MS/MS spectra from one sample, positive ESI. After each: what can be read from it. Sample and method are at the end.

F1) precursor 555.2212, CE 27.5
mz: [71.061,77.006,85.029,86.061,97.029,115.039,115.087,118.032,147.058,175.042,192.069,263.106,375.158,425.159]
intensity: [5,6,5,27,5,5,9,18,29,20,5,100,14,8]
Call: Precursor loses C6H12O6 to 375.158. By mass alone: 115.087 C5H11N2O+, 97.029 C5H5O2+, 86.061 C4H8NO+, 71.061 C3H7N2+.

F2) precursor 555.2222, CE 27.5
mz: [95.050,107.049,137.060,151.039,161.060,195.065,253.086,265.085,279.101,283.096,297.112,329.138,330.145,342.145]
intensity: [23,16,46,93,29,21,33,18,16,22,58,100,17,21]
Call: C30H35O10+; most likely C30H34O10 as [M+H]+. No structure assigned. Estimated probability 0.87.
Annotated peaks: 342.145 = C20H22O5+• | 329.138 = C19H21O5+ | 297.112 = C18H17O4+ | 283.096 = C17H15O4+ | 279.101 = C18H15O3+ | 265.085 = C17H13O3+ | 253.086 = C16H13O3+ | 195.065 = C10H11O4+ | 161.060 = C10H9O2+ | 151.039 = C8H7O3+ | 137.060 = C8H9O2+ | 107.049 = C7H7O+ | 95.050 = C6H7O+
Structure candidates for C30H34O10 [M+H]+, most likely first: COc1cc(C(=O)C(CO)Oc2ccc(C3Oc4c(OC)cc(CCCO)cc4C3CO)cc2OC)ccc1O (in silico), p=0.15 | not listed, p=0.85

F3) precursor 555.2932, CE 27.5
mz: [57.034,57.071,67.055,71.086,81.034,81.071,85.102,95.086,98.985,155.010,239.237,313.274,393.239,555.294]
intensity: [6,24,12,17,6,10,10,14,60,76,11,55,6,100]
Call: Likely the lipid LPI 16:0 (C25H49O12P, [M+H-H2O]+). Estimated probability 0.81.
Annotated peaks: 555.294 = precursor | 393.239 = C19H38O6P+ | 313.274 = C19H37O3+ | 239.237 = C16H31O+ | 155.010 = C3H8O5P+ | 98.985 = H4O4P+ | 95.086 = C7H11+ | 85.102 = C6H13+ | 81.071 = C6H9+ | 81.034 = C5H5O+ | 71.086 = C5H11+ | 67.055 = C5H7+ | 57.071 = C4H9+ | 57.034 = C3H5O+

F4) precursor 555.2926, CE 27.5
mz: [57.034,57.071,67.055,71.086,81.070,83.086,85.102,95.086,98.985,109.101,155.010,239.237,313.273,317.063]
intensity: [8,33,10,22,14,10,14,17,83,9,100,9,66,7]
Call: Likely the lipid LPI 16:0 (C25H49O12P, [M+H-H2O]+). Estimated probability 0.81.
Annotated peaks: 317.063 = C9H18O10P+ | 313.273 = C19H37O3+ | 239.237 = C16H31O+ | 155.010 = C3H8O5P+ | 109.101 = C8H13+ | 98.985 = H4O4P+ | 95.086 = C7H11+ | 85.102 = C6H13+ | 83.086 = C6H11+ | 81.070 = C6H9+ | 71.086 = C5H11+ | 67.055 = C5H7+ | 57.071 = C4H9+ | 57.034 = C3H5O+

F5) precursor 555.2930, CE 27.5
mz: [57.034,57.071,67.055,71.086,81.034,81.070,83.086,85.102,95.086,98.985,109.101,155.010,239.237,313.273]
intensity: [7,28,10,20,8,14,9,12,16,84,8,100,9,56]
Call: Likely the lipid LPI 16:0 (C25H49O12P, [M+H-H2O]+). Estimated probability 0.82.
Annotated peaks: 313.273 = C19H37O3+ | 239.237 = C16H31O+ | 155.010 = C3H8O5P+ | 109.101 = C8H13+ | 98.985 = H4O4P+ | 95.086 = C7H11+ | 85.102 = C6H13+ | 83.086 = C6H11+ | 81.070 = C6H9+ | 81.034 = C5H5O+ | 71.086 = C5H11+ | 67.055 = C5H7+ | 57.071 = C4H9+ | 57.034 = C3H5O+

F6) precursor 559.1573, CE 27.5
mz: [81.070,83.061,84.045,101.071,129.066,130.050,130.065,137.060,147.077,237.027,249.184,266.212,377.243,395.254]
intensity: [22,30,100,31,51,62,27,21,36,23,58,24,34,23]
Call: By mass alone: 147.077 C5H11N2O3+, 130.065 C9H8N+, 130.050 C5H8NO3+, 129.066 C5H9N2O2+, 101.071 C4H9N2O+, 84.045 C4H6NO+, 83.061 C4H7N2+, 81.070 C6H9+. Commonly read as 130.065 (indole methylene), 84.045 (glutamate or glutamine fragment), though other structures fit.

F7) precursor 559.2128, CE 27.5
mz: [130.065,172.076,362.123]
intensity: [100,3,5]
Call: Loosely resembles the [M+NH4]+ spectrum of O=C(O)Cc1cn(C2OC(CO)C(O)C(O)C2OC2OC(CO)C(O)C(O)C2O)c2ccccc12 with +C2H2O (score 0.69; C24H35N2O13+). Ranked ion formulas (unconfirmed): C24H35N2O13+, score 0.53. If C24H35N2O13+: peaks explained: 362.123 C18H20NO7+, 130.065 C9H8N+.

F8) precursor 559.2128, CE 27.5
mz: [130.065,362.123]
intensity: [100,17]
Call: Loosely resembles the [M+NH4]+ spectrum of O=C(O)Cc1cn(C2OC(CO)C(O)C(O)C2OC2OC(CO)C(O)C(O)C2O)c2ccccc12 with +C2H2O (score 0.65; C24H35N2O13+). By mass alone: 130.065 C9H8N+. Commonly read as 130.065 (indole methylene), though other structures fit.

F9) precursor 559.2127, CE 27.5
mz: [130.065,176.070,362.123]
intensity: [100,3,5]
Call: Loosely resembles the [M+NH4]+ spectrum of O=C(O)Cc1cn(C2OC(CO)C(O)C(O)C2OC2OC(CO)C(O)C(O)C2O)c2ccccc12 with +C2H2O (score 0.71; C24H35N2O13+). Ranked ion formulas (unconfirmed): C24H35N2O13+, score 0.77. If C24H35N2O13+: fragment formulas: 362.123 C18H20NO7+, 130.065 C9H8N+.

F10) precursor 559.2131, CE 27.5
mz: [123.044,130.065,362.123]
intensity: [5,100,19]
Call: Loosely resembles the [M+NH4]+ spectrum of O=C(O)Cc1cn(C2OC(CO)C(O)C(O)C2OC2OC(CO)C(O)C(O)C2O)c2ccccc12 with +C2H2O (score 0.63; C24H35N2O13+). By mass alone: 130.065 C9H8N+. Commonly read as 130.065 (indole methylene), though other structures fit.

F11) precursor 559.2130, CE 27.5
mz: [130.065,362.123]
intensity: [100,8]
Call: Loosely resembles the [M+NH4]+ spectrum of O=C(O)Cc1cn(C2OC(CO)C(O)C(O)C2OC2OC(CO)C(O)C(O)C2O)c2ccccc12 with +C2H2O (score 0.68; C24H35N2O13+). Ranked ion formulas (unconfirmed): C24H35N2O13+, score 0.54. If C24H35N2O13+: assigned ions: 362.123 C18H20NO7+, 130.065 C9H8N+.

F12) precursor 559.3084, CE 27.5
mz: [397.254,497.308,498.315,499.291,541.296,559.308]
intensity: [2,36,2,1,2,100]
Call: Ranked ion formulas (unconfirmed): C23H47N2O13+, score 0.24.

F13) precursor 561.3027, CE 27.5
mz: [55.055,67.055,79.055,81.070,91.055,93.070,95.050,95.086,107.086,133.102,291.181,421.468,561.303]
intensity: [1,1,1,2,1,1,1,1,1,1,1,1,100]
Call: Best ion formula, uncertain: C29H46NaO9+. Estimated probability 0.51.
Annotated peaks: 561.303 = precursor | 291.181 = C14H27O6+ | 133.102 = C10H13+ | 107.086 = C8H11+ | 95.086 = C7H11+ | 95.050 = C6H7O+ | 93.070 = C7H9+ | 91.055 = C7H7+ | 81.070 = C6H9+ | 79.055 = C6H7+ | 67.055 = C5H7+ | 55.055 = C4H7+
Structure candidates for C29H46O9 [M+Na]+, most likely first: CCC(O)C(C)C(=O)OCC(C)C=CC=C(C)C1OC(=O)CC(O)CCC(C)(O)C(OC(C)=O)C=CC1C, p=0.16 | not listed, p=0.84

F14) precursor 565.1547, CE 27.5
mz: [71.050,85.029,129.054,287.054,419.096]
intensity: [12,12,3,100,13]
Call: [M+H]+ of C26H28O14; a weak lead is CC1OC(Oc2c(-c3ccc(O)cc3)oc3cc(OC4OCC(O)C(O)C4O)cc(O)c3c2=O)C(O)C(O)C1O or something close to it. Likely class: Flavonoids. Estimated probability 0.52.
Annotated peaks: 419.096 = C20H19O10+ | 287.054 = C15H11O6+ | 85.029 = C4H5O2+ | 71.050 = C4H7O+
Structure candidates for C26H28O14 [M+H]+, most likely first: CC1OC(Oc2c(-c3ccc(O)cc3)oc3cc(OC4OC(CO)C(O)C4O)cc(O)c3c2=O)C(O)C(O)C1O, p=0.06 | CC1OC(Oc2c(-c3ccc(O)cc3)oc3cc(OC4OCC(O)C(O)C4O)cc(O)c3c2=O)C(O)C(O)C1O, p=0.05 | Kaempferol 3-rhamnoside 4'-xyloside, CC1OC(Oc2c(-c3ccc(OC4OCC(O)C(O)C4O)cc3)oc3cc(O)cc(O)c3c2=O)C(O)C(O)C1O, p=0.03 | not listed, p=0.86

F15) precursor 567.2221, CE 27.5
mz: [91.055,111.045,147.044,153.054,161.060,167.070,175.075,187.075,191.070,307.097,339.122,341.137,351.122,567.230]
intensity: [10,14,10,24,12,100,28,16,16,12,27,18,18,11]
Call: Best ion formula, uncertain: C31H35O10+. Estimated probability 0.77.
Annotated peaks: 351.122 = C21H19O5+ | 339.122 = C20H19O5+ | 307.097 = C19H15O4+ | 191.070 = C11H11O3+ | 187.075 = C12H11O2+ | 175.075 = C11H11O2+ | 167.070 = C9H11O3+ | 161.060 = C10H9O2+ | 153.054 = C8H9O3+ | 147.044 = C9H7O2+ | 111.045 = C6H7O2+ | 91.055 = C7H7+

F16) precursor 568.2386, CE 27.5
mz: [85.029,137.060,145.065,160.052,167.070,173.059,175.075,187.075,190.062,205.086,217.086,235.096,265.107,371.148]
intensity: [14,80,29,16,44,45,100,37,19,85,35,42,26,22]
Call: [M+NH4]+ of C27H34O12; a weak lead is Isoeucommin A, COc1cc(C2OCC3C(c4cc(OC)c(O)c(OC)c4)OCC23)ccc1OC1OC(CO)C(O)C(O)C1O or something close to it. Likely class: Lignan glycosides. Estimated probability 0.52.
Annotated peaks: 371.148 = C21H23O6+ | 265.107 = C14H17O5+ | 235.096 = C13H15O4+ | 217.086 = C13H13O3+ | 205.086 = C12H13O3+ | 190.062 = C11H10O3+• | 187.075 = C12H11O2+ | 175.075 = C11H11O2+ | 173.059 = C11H9O2+ | 167.070 = C9H11O3+ | 160.052 = C10H8O2+• | 145.065 = C10H9O+ | 137.060 = C8H9O2+ | 85.029 = C4H5O2+
Structure candidates for C27H34O12 [M+NH4]+, most likely first: Eucommin A, COc1cc(C2OCC3C(c4cc(OC)c(OC5OC(CO)C(O)C(O)C5O)c(OC)c4)OCC23)ccc1O, p=0.16 | Isoeucommin A, COc1cc(C2OCC3C(c4cc(OC)c(O)c(OC)c4)OCC23)ccc1OC1OC(CO)C(O)C(O)C1O, p=0.08 | not listed, p=0.76

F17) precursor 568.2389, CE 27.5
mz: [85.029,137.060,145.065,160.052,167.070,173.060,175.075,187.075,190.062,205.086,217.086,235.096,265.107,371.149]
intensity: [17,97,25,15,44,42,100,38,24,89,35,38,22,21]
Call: [M+NH4]+ of C27H34O12; a weak lead is Isoeucommin A, COc1cc(C2OCC3C(c4cc(OC)c(O)c(OC)c4)OCC23)ccc1OC1OC(CO)C(O)C(O)C1O or something close to it. Likely class: Lignan glycosides. Estimated probability 0.52.
Annotated peaks: 371.149 = C21H23O6+ | 265.107 = C14H17O5+ | 235.096 = C13H15O4+ | 217.086 = C13H13O3+ | 205.086 = C12H13O3+ | 190.062 = C11H10O3+• | 187.075 = C12H11O2+ | 175.075 = C11H11O2+ | 173.060 = C11H9O2+ | 167.070 = C9H11O3+ | 160.052 = C10H8O2+• | 145.065 = C10H9O+ | 137.060 = C8H9O2+ | 85.029 = C4H5O2+
Structure candidates for C27H34O12 [M+NH4]+, most likely first: Eucommin A, COc1cc(C2OCC3C(c4cc(OC)c(OC5OC(CO)C(O)C(O)C5O)c(OC)c4)OCC23)ccc1O, p=0.16 | Isoeucommin A, COc1cc(C2OCC3C(c4cc(OC)c(O)c(OC)c4)OCC23)ccc1OC1OC(CO)C(O)C(O)C1O, p=0.08 | not listed, p=0.76

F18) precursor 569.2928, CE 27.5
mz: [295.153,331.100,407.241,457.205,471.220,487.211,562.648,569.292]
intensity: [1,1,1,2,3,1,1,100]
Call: Best ion formula, uncertain: C27H46NaO11+. Estimated probability 0.57.
Annotated peaks: 569.292 = precursor | 471.220 = C21H36NaO10+ (loss of C6H10O) | 407.241 = C21H36NaO6+ | 331.100 = C12H20NaO9+

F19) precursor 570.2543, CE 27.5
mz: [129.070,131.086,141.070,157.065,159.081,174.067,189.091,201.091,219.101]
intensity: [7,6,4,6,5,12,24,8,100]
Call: [M+NH4]+ of C27H36O12; a weak lead is COc1cc2c(cc1O)C(c1cc(OC)c(O)c(OC)c1)C(CO)C(COC1OC(CO)C(O)C(O)C1O)C2 or something close to it. Likely class: Lignan glycosides. Estimated probability 0.52.
Annotated peaks: 219.101 = C13H15O3+ | 201.091 = C13H13O2+ | 189.091 = C12H13O2+ | 174.067 = C11H10O2+• | 159.081 = C11H11O+ | 157.065 = C11H9O+ | 141.070 = C11H9+ | 131.086 = C10H11+ | 129.070 = C10H9+
Structure candidates for C27H36O12 [M+NH4]+, most likely first: 5'-Methoxyisolariciresinol 3alpha-O-beta-glucopyranoside, COc1cc2c(cc1O)C(c1cc(OC)c(O)c(OC)c1)C(COC1OC(CO)C(O)C(O)C1O)C(CO)C2, p=0.07 | COc1cc2c(cc1O)C(c1cc(OC)c(O)c(OC)c1)C(CO)C(COC1OC(CO)C(O)C(O)C1O)C2, p=0.06 | not listed, p=0.87

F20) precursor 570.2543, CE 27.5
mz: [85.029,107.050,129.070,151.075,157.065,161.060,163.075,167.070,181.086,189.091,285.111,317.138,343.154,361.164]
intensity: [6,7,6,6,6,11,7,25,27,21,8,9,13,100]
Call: [M+NH4]+ of C27H36O12; a weak lead is COc1cc(C2Oc3c(OC)cc(CCCO)cc3C2COC2OC(CO)C(O)C(O)C2O)cc(OC)c1O or something close to it. Likely class: 2-arylbenzofuran flavonoids. Estimated probability 0.52.
Annotated peaks: 361.164 = C20H25O6+ | 343.154 = C20H23O5+ | 317.138 = C18H21O5+ | 285.111 = C17H17O4+ | 189.091 = C12H13O2+ | 181.086 = C10H13O3+ | 167.070 = C9H11O3+ | 163.075 = C10H11O2+ | 161.060 = C10H9O2+ | 157.065 = C11H9O+ | 151.075 = C9H11O2+ | 129.070 = C10H9+ | 107.050 = C7H7O+ | 85.029 = C4H5O2+

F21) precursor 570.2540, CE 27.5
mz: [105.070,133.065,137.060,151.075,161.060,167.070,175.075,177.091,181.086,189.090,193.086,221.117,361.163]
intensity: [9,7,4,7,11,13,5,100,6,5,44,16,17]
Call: [M+NH4]+ of C27H36O12; a weak lead is COc1cc(C2Oc3c(OC)cc(CCCO)cc3C2COC2OC(CO)C(O)C(O)C2O)cc(OC)c1O or something close to it. Likely class: 2-arylbenzofuran flavonoids. Estimated probability 0.52.
Annotated peaks: 361.163 = C20H25O6+ | 221.117 = C13H17O3+ | 193.086 = C11H13O3+ | 181.086 = C10H13O3+ | 177.091 = C11H13O2+ | 175.075 = C11H11O2+ | 167.070 = C9H11O3+ | 161.060 = C10H9O2+ | 151.075 = C9H11O2+ | 137.060 = C8H9O2+ | 133.065 = C9H9O+ | 105.070 = C8H9+
Structure candidates for C27H36O12 [M+NH4]+, most likely first: COc1cc(C2Oc3c(OC)cc(CCCO)cc3C2COC2OC(CO)C(O)C(O)C2O)cc(OC)c1O, p=0.25 | not listed, p=0.75

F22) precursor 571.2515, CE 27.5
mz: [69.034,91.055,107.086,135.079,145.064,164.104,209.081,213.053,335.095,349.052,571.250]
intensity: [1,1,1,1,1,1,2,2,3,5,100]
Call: Best ion formula, uncertain: C29H40NaO10+. Estimated probability 0.56.
Annotated peaks: 571.250 = precursor | 349.052 = C14H14NaO9+ | 335.095 = C11H20NaO10+ | 213.053 = C11H10NaO3+ | 209.081 = C11H13O4+ | 145.064 = C10H9O+ | 135.079 = C7H12NaO+ | 107.086 = C8H11+ | 91.055 = C7H7+ | 69.034 = C4H5O+

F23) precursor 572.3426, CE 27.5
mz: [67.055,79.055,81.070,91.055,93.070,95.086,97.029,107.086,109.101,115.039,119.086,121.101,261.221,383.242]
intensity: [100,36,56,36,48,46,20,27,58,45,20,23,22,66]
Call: Ranked ion formulas (unconfirmed): C29H50NO10+, score 0.74. If C29H50NO10+: assigned ions: 383.242 C21H35O6+, 261.221 C18H29O+, 121.101 C9H13+, 119.086 C9H11+, 115.039 C5H7O3+, 109.101 C8H13+, 107.086 C8H11+, 97.029 C5H5O2+, 95.086 C7H11+, 93.070 C7H9+, 91.055 C7H7+, 81.070 C6H9+, 79.055 C6H7+, 67.055 C5H7+.

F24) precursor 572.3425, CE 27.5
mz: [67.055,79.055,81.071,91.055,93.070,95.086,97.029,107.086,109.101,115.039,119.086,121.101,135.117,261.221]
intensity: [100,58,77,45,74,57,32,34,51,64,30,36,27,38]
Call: Ranked ion formulas (unconfirmed): C29H50NO10+, score 0.73. If C29H50NO10+: peaks explained: 261.221 C18H29O+, 135.117 C10H15+, 121.101 C9H13+, 119.086 C9H11+, 115.039 C5H7O3+, 109.101 C8H13+, 107.086 C8H11+, 97.029 C5H5O2+, 95.086 C7H11+, 93.070 C7H9+, 91.055 C7H7+, 81.071 C6H9+, 79.055 C6H7+, 67.055 C5H7+.

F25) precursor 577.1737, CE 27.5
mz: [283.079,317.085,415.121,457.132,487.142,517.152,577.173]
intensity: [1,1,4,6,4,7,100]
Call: Ranked ion formulas (unconfirmed): C28H33O11S+, score 0.67. Top candidate: [M+H]+ of C28H32O11S. If C28H33O11S+: fragment formulas: 517.152 C26H29O9S+, 487.142 C25H27O8S+, 457.132 C24H25O7S+, 415.121 C22H23O6S+, 317.085 C17H17O4S+, 283.079 C17H15O2S+. Precursor loses C2H4O2 to 517.152, C6H10O5 to 415.121.

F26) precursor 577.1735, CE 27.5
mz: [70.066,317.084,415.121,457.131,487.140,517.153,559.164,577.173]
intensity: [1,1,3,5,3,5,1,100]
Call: Precursor loses H2O to 559.164, C2H4O2 to 517.153, C6H10O5 to 415.121. By mass alone: 70.066 C4H8N+.

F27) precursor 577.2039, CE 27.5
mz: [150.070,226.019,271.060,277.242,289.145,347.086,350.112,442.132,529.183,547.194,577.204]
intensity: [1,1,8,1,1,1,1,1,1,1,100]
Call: Best ion formula, uncertain: C30H34NaO10+. Estimated probability 0.67.
Annotated peaks: 577.204 = precursor | 547.194 = C29H32NaO9+ (loss of CH2O) | 529.183 = C29H30NaO8+ (loss of CH4O2) | 350.112 = C19H19NaO5+• | 289.145 = C17H21O4+ | 271.060 = C15H11O5+

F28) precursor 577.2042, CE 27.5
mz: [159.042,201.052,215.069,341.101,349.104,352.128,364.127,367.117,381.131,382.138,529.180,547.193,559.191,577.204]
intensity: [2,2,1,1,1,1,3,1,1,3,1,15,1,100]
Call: Best ion formula, uncertain: C30H34NaO10+. Estimated probability 0.79.
Annotated peaks: 577.204 = precursor | 547.193 = C29H32NaO9+ (loss of CH2O) | 382.138 = C20H23NaO6+• | 381.131 = C20H22NaO6+ | 364.127 = C20H21NaO5+• | 349.104 = C19H18NaO5+ | 215.069 = C11H12NaO3+ | 201.052 = C10H10NaO3+ | 159.042 = C8H8NaO2+

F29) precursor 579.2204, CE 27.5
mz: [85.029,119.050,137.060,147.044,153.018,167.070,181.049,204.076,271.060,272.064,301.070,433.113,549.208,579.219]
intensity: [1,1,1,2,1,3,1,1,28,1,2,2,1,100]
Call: Best ion formula, uncertain: C30H36NaO10+. Estimated probability 0.65.
Annotated peaks: 579.219 = precursor | 549.208 = C29H34NaO9+ (loss of CH2O) | 301.070 = C16H13O6+ | 271.060 = C15H11O5+ | 181.049 = C9H9O4+ | 167.070 = C9H11O3+ | 147.044 = C9H7O2+ | 85.029 = C4H5O2+

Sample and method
Study organism: Clematis chinensis
MS platform: Q Exactive
Dataset: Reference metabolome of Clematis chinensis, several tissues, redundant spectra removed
